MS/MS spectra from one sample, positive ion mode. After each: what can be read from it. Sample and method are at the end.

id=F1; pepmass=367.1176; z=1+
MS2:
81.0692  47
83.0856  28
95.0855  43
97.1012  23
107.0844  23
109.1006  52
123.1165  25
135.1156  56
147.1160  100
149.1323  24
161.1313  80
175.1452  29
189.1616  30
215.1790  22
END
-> Fragments with one fitting formula: 161.1313 C12H17+, 147.1160 C11H15+, 135.1156 C10H15+, 123.1165 C9H15+, 109.1006 C8H13+, 95.0855 C7H11+, 83.0856 C6H11+, 81.0692 C6H9+. Tentative formulas, best first: C21H19O6+ (score 0.66, explains 71%); C22H23OS2+ (score 0.14, explains 79%). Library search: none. Elutes at 1758 s.

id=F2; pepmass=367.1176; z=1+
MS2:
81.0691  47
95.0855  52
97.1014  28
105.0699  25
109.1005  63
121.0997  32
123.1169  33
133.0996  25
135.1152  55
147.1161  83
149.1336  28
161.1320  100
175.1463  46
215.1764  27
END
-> Fragments with one fitting formula: 161.1320 C12H17+, 147.1161 C11H15+, 123.1169 C9H15+, 109.1005 C8H13+, 105.0699 C8H9+, 97.1014 C7H13+, 95.0855 C7H11+, 81.0691 C6H9+. No confident formula. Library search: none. Elutes at 1751 s.

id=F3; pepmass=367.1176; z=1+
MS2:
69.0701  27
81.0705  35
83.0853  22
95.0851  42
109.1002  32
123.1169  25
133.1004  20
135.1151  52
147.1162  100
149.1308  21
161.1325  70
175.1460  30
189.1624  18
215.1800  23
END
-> Fragments with one fitting formula: 161.1325 C12H17+, 147.1162 C11H15+, 123.1169 C9H15+, 109.1002 C8H13+, 95.0851 C7H11+, 83.0853 C6H11+, 81.0705 C6H9+, 69.0701 C5H9+. No confident formula. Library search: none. Elutes at 1793 s.

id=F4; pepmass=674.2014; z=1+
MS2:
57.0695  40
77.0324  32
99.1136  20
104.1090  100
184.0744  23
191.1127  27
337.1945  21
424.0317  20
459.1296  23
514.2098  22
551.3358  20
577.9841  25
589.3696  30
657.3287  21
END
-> Fragments with one fitting formula: 57.0695 C4H9+. No confident formula. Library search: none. Elutes at 1760 s.

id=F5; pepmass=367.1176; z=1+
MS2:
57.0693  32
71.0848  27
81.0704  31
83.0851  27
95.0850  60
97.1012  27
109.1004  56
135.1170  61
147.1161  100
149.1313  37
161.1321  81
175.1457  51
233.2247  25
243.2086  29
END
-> Fragments with one fitting formula: 161.1321 C12H17+, 149.1313 C11H17+, 147.1161 C11H15+, 135.1170 C10H15+, 109.1004 C8H13+, 95.0850 C7H11+, 81.0704 C6H9+, 57.0693 C4H9+. Tentative formulas, best first: C21H19O6+ (score 0.50, explains 74%); C22H23OS2+ (score 0.13, explains 81%). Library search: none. Elutes at 1769 s.

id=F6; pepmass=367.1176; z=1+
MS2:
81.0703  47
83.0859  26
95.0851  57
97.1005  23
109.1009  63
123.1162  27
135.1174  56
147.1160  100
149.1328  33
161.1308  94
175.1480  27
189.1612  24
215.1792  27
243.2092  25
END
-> Fragments with one fitting formula: 149.1328 C11H17+, 147.1160 C11H15+, 135.1174 C10H15+, 123.1162 C9H15+, 109.1009 C8H13+, 95.0851 C7H11+, 83.0859 C6H11+, 81.0703 C6H9+. No confident formula. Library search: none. Elutes at 1786 s.

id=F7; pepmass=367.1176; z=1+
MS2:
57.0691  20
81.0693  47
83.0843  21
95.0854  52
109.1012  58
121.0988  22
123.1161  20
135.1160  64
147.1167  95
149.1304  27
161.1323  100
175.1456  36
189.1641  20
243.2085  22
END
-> Fragments with one fitting formula: 161.1323 C12H17+, 147.1167 C11H15+, 135.1160 C10H15+, 123.1161 C9H15+, 109.1012 C8H13+, 95.0854 C7H11+, 81.0693 C6H9+, 57.0691 C4H9+. No confident formula. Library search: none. Elutes at 1779 s.

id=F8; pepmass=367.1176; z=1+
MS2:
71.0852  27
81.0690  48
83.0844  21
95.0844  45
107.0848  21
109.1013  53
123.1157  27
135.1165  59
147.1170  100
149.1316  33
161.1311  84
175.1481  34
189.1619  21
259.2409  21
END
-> Fragments with one fitting formula: 149.1316 C11H17+, 147.1170 C11H15+, 135.1165 C10H15+, 123.1157 C9H15+, 109.1013 C8H13+, 95.0844 C7H11+, 81.0690 C6H9+, 71.0852 C5H11+. Tentative formulas, best first: C21H19O6+ (score 0.70, explains 73%). The first would be C21H18O6 as [M+H]+. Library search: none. Elutes at 1772 s.

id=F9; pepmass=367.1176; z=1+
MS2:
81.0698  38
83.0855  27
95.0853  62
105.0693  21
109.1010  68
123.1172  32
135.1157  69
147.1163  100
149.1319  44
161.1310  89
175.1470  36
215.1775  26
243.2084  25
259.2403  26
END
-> Fragments with one fitting formula: 149.1319 C11H17+, 147.1163 C11H15+, 135.1157 C10H15+, 123.1172 C9H15+, 109.1010 C8H13+, 95.0853 C7H11+, 83.0855 C6H11+, 81.0698 C6H9+. No confident formula. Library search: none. Elutes at 1783 s.

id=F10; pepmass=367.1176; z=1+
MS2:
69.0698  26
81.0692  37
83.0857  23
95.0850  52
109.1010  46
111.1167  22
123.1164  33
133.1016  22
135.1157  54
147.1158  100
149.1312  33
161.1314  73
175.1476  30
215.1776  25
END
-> Fragments with one fitting formula: 161.1314 C12H17+, 149.1312 C11H17+, 147.1158 C11H15+, 135.1157 C10H15+, 123.1164 C9H15+, 109.1010 C8H13+, 95.0850 C7H11+, 81.0692 C6H9+. Tentative formulas, best first: C21H19O6+ (score 0.77, explains 88%). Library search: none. Elutes at 1776 s.

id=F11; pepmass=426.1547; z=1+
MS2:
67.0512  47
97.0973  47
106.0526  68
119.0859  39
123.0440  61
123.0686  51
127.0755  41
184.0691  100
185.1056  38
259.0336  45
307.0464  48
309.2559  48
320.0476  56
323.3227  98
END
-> Fragments with one fitting formula: 127.0755 C7H11O2+, 123.0440 C7H7O2+, 119.0859 C9H11+. No confident formula. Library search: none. Elutes at 1764 s.

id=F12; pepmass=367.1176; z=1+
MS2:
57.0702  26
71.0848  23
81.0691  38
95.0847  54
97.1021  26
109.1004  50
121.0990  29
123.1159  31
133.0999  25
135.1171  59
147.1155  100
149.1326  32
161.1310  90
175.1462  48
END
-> Best ion formula, uncertain: C21H19O6+. Another ion of the same compound would help confirm this. Elutes at 1747 s.

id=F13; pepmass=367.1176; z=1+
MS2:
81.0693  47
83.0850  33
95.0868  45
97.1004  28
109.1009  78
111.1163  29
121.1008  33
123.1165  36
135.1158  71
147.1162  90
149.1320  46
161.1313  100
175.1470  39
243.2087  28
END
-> Best ion formula, uncertain: C21H19O6+. Another ion of the same compound would help confirm this. Elutes at 1754 s.

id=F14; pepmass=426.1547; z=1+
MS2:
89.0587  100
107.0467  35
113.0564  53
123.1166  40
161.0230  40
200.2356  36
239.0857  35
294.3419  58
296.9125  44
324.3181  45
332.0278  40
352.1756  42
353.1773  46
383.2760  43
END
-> Fragments with one fitting formula: 123.1166 C9H15+, 89.0587 C4H9O2+. Possible markers: 89.0587 (polyethylene glycol unit). No confident formula. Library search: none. Elutes at 1771 s.

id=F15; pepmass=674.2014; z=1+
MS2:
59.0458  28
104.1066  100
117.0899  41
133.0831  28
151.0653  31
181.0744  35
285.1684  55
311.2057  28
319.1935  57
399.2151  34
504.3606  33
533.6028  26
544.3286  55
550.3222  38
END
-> Fragments with one fitting formula: 104.1066 C5H14NO+. Possible markers: 104.1066 (choline). No confident formula. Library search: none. Elutes at 1791 s.

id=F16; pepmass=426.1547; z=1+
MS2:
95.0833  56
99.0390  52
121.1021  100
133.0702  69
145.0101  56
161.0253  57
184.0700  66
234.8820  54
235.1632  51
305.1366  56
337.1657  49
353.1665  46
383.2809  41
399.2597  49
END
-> No confident formula. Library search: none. Elutes at 1775 s.

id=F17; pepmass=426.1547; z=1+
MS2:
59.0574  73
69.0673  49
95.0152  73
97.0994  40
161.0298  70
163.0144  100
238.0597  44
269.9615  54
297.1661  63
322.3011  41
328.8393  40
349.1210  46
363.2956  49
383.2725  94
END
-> No confident formula. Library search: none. Elutes at 1796 s.

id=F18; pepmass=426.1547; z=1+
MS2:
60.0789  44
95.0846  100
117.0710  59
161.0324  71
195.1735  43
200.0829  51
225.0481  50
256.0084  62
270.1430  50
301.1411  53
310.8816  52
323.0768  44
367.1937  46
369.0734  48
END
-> Fragments with one fitting formula: 95.0846 C7H11+. No confident formula. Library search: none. Elutes at 1782 s.

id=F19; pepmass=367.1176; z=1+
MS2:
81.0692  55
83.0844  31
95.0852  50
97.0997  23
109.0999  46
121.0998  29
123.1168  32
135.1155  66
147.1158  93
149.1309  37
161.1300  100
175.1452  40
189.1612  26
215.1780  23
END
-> Fragments with one fitting formula: 147.1158 C11H15+, 123.1168 C9H15+, 95.0852 C7H11+, 83.0844 C6H11+, 81.0692 C6H9+. No confident formula. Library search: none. Elutes at 1762 s.

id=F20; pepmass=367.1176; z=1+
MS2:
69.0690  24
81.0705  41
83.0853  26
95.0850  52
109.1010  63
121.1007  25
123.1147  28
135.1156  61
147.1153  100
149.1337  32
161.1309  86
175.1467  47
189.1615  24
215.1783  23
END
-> Fragments with one fitting formula: 121.1007 C9H13+, 109.1010 C8H13+, 95.0850 C7H11+, 83.0853 C6H11+, 81.0705 C6H9+, 69.0690 C5H9+. No confident formula. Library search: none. Elutes at 1790 s.

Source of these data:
Source: Homo sapiens
Mass spectrometer: 6520 Quadrupole Time-of-Flight LC/MS
Study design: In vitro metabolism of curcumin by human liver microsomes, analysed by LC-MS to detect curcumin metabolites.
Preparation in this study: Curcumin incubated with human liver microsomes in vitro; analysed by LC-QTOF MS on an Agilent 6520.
Setting: in vitro incubation
Material: human liver microsomes
Treatment: curcumin
Project: curcumin metabolite by human liver microsomes in vitro
Repository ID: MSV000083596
